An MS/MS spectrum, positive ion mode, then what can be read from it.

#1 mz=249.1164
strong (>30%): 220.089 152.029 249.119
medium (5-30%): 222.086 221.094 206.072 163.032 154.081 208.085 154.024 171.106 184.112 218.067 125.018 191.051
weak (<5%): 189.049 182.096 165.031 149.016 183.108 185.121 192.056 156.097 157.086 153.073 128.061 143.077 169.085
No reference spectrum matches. Tentative formulas, best first: C12H17N4S+, score 0.23. It comes off at 2.8 min.

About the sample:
Source given for the study: animalia
Mass spectrometer: maXis
Preparation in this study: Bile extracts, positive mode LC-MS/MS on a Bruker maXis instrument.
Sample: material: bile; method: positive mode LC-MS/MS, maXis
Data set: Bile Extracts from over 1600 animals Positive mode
